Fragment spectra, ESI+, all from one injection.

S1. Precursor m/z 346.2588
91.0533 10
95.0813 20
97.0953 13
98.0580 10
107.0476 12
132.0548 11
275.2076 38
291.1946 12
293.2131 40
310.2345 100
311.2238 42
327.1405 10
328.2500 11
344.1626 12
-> Best ion formula, uncertain: C18H36NO5+. Elutes at 12.5 min.
Peaks:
- m/z 328.2500 C18H34NO4+ (H2O lost)
- m/z 311.2238 C18H31O4+ (H2O + NH3 lost)
- m/z 310.2345 C18H32NO3+ (2 H2O lost)
- m/z 293.2131 C18H29O3+ (2 H2O + NH3 lost)
- m/z 107.0476 C7H7O+
- m/z 98.0580 C5H8NO+
- m/z 91.0533 C7H7+

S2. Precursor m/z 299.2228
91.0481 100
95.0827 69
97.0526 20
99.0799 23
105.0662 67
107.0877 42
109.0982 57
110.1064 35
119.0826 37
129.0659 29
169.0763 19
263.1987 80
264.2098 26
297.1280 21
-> Best ion formula, uncertain: C17H31O4+. Some main peaks are unassigned, so the spectrum may be mixed. Elutes at 12.6 min.

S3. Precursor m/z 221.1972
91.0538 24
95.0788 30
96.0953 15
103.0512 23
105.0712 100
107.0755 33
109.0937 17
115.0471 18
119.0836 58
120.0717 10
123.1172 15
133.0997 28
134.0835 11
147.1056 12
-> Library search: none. Formula: undetermined. Elutes at 12.9 min.

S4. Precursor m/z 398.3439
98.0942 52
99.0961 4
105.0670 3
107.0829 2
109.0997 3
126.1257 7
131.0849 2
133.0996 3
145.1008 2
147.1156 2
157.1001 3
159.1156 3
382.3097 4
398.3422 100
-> Likely formula C27H43NO ([M+H]+, ion C27H44NO+). Class: Steroids and steroid derivatives. Elutes at 13.1 min.
Peaks:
- m/z 398.3422 C27H44NO+ (precursor)
- m/z 382.3097 C26H40NO+ (CH4 lost)
- m/z 159.1156 C12H15+
- m/z 157.1001 C12H13+
- m/z 147.1156 C11H15+
- m/z 145.1008 C11H13+
- m/z 133.0996 C10H13+
- m/z 126.1257 C8H16N+
- m/z 109.0997 C8H13+
- m/z 98.0942 C6H12N+
Possible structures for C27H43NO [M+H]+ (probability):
- 27% CC1CCC2C(C)C3C(CC4C5CCC6=CC(O)CCC6(C)C5CCC43C)N2C1
- 73% not listed

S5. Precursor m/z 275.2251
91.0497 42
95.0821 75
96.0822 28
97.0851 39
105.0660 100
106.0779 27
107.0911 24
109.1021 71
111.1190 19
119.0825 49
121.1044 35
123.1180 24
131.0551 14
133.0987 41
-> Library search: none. Formula: undetermined. Elutes at 13.1 min.

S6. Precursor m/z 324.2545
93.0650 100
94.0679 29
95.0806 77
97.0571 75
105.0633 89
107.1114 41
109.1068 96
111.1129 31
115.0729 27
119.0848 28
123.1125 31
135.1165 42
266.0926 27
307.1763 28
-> Best ion formula, uncertain: C19H34NO3+. Some main peaks are unassigned, so the spectrum may be mixed. Elutes at 13.7 min.

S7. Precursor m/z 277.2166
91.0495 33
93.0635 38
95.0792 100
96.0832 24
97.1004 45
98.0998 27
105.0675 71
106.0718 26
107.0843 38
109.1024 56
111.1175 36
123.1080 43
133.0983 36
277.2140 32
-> Best ion formula, uncertain: C18H29O2+. This scan alone may not settle the call. Some main peaks are unassigned, so the spectrum may be mixed. Elutes at 14.2 min.

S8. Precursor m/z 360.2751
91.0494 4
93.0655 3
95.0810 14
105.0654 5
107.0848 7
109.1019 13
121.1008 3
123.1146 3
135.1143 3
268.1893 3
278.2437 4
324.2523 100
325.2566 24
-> Likely formula C19H37NO5 ([M+H]+, ion C19H38NO5+). Elutes at 14.2 min.
Peaks:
- m/z 324.2523 C19H34NO3+ (2 H2O lost)
- m/z 278.2437 C18H32NO+ (CH6O4 lost)
- m/z 109.1019 C8H13+
- m/z 107.0848 C8H11+

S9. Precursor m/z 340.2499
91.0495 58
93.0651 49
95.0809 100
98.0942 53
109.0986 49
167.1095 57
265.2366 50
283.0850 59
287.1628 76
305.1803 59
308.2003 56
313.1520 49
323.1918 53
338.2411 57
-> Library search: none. Formula: undetermined. Small ions: 98.0942 C6H12N+. Elutes at 14.8 min.

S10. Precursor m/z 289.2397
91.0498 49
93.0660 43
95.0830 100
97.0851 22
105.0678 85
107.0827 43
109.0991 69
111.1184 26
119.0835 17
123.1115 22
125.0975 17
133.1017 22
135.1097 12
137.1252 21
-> Likely formula C16H32O4 ([M+H]+, ion C16H33O4+). Some main peaks are unassigned, so the spectrum may be mixed. Elutes at 14.8 min.

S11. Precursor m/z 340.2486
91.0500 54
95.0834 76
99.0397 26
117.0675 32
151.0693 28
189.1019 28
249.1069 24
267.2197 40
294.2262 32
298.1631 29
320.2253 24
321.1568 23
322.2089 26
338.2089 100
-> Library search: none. Formula: undetermined. Elutes at 14.8 min.

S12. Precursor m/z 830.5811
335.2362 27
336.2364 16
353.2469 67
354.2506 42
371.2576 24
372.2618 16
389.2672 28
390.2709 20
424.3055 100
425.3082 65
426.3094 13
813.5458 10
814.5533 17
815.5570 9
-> [2M+NH4]+ of C24H38O5; a weak lead is 3-alpha-7-beta-12-keto, CC(CCC(=O)O)C1CCC2C3C(O)CC4CC(O)CCC4(C)C3CC(=O)C12C or something close to it. Another ion of the same compound would help confirm this. Elutes at 15.0 min.
Peaks:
- m/z 813.5458 C48H77O10+ (NH3 lost)
- m/z 425.3082 C21H45O8+
- m/z 424.3055 C24H42NO5+
- m/z 389.2672 C24H37O4+
- m/z 371.2576 C24H35O3+
- m/z 354.2506 C16H36NO7+
- m/z 353.2469 C24H33O2+
- m/z 336.2364 C16H34NO6+
- m/z 335.2362 C24H31O+

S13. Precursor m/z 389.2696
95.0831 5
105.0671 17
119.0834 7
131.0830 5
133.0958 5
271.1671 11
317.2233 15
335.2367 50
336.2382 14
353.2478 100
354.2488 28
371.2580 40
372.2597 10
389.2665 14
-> Likely formula C24H36O4 ([M+H]+, ion C24H37O4+). Class: Steroids and steroid derivatives. Elutes at 15.1 min.
Peaks:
- m/z 389.2665 C24H37O4+ (precursor)
- m/z 371.2580 C24H35O3+ (H2O lost)
- m/z 353.2478 C24H33O2+ (2 H2O lost)
- m/z 335.2367 C24H31O+ (3 H2O lost)
- m/z 317.2233 C24H29+ (H8O4 lost)
- m/z 271.1671 C18H23O2+
- m/z 131.0830 C10H11+
- m/z 119.0834 C9H11+

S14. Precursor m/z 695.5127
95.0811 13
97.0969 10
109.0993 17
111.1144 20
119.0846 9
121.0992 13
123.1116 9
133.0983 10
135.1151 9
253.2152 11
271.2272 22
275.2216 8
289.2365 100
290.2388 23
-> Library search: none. Formula candidates: C42H73NaO4P+ (88% of fragment height). Small ions: 111.1144 C8H15+. Elutes at 15.1 min.

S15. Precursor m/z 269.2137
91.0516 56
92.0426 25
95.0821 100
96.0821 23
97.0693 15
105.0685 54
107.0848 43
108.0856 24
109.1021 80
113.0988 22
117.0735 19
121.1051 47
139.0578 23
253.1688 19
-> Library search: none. Formula: undetermined. Small ions: 109.1021 C8H13+. Elutes at 15.4 min.

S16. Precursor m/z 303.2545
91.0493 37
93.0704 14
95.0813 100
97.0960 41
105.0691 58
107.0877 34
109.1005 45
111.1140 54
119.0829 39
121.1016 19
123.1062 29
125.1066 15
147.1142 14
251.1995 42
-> Best ion formula, uncertain: C17H35O4+. Another ion of the same compound would help confirm this. Some main peaks are unassigned, so the spectrum may be mixed. Elutes at 15.6 min.

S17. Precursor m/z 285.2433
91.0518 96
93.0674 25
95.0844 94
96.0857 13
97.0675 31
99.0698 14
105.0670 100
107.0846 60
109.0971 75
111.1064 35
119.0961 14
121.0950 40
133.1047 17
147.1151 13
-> Best ion formula, uncertain: C17H33O3+. Some main peaks are unassigned, so the spectrum may be mixed. Elutes at 15.6 min.

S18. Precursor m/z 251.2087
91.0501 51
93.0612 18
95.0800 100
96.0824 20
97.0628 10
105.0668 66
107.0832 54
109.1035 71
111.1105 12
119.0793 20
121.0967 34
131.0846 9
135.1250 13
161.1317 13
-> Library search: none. Formula: undetermined. Elutes at 15.6 min.

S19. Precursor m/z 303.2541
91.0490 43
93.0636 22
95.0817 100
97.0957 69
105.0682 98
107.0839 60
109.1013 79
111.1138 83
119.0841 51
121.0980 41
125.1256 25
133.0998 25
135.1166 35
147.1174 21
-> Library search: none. Formula: undetermined. Elutes at 15.8 min.

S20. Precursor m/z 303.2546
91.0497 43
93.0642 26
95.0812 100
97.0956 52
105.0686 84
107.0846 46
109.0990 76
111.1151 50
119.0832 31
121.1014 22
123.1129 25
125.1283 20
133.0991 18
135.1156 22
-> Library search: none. Formula: undetermined. Small ions: 111.1151 C8H15+. Elutes at 15.9 min.

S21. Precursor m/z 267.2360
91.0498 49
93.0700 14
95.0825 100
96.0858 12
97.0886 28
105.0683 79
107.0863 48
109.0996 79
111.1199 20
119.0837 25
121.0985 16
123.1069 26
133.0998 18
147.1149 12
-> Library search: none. Formula: undetermined. Elutes at 15.9 min.

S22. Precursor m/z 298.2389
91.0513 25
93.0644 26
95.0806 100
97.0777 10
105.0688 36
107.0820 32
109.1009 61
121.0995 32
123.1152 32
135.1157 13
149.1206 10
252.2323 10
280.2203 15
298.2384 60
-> Likely formula C17H31NO3 ([M+H]+, ion C17H32NO3+). Elutes at 16.2 min.

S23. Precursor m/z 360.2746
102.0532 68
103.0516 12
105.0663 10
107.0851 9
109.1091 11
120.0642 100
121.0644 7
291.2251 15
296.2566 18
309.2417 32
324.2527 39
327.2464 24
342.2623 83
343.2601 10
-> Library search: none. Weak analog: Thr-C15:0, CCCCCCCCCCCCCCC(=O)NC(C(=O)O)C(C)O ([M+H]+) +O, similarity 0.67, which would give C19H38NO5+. Formula candidates: C19H38NO5+ (61% of fragment height). Top candidate: [M+H]+ of C19H37NO5. Under C19H38NO5+: main product ions: 342.2623 C19H36NO4+, 324.2527 C19H34NO3+, 296.2566 C18H34NO2+, 121.0644 C8H9O+, 120.0642 C4H10NO3+, 107.0851 C8H11+, 102.0532 C4H8NO2+. Precursor loses H2O to 342.2623, 2 H2O to 324.2527, CH2O2 + H2O to 296.2566. Elutes at 16.2 min.

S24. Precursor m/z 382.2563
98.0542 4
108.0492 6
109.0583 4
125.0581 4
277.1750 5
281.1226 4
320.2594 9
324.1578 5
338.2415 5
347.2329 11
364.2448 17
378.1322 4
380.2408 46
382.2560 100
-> Best ion formula, uncertain: C19H37NNaO5+. Another ion of the same compound would help confirm this. Elutes at 16.2 min.

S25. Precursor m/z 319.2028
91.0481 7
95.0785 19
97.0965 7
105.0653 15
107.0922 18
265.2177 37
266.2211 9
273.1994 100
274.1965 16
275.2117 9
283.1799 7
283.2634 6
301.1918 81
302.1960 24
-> Best ion formula, uncertain: C18H27N2O3+. This scan alone may not settle the call. Elutes at 16.3 min.

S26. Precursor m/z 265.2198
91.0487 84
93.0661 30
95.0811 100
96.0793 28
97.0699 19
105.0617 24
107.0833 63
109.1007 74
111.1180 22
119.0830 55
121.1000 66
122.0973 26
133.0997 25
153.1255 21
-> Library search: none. Formula: undetermined. Small ions: 111.1180 C8H15+. Elutes at 16.4 min.

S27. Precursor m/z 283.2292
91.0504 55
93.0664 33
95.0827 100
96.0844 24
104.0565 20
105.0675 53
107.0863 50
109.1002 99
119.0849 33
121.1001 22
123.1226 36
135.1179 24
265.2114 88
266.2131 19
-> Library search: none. Formula: undetermined. Small ions: 135.1179 C10H15+, 107.0863 C8H11+. Elutes at 16.4 min.

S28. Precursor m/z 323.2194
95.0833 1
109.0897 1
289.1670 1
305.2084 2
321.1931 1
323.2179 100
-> Best ion formula, uncertain: C17H32NaO4+. Elutes at 16.4 min.
Peaks:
- m/z 323.2179 C17H32NaO4+ (precursor)
- m/z 305.2084 C17H30NaO3+ (H2O lost)

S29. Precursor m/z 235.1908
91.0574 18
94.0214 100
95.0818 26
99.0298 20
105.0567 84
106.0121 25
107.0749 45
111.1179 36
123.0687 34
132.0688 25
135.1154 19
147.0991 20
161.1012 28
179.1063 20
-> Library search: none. Formula: undetermined. Elutes at 17.4 min.

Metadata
Organism or sample type: Bacteria (unidentified marine isolate)
Mass spectrometer: micrOTOF-Q II
Preparation in this study: Cultures in A1 liquid medium extracted with ethyl acetate; reverse phase C18 LC-MS on micrOTOF-Q II, electrospray positive mode.
Study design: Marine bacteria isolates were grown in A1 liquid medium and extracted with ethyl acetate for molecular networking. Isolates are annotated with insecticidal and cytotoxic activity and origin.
Sample metadata: insecticidal activity class: C; material: bacterial culture extract; method: C18 reverse phase, ESI positive, micrOTOF-Q II; medium: A1 liquid medium; extract: ethyl acetate
Title: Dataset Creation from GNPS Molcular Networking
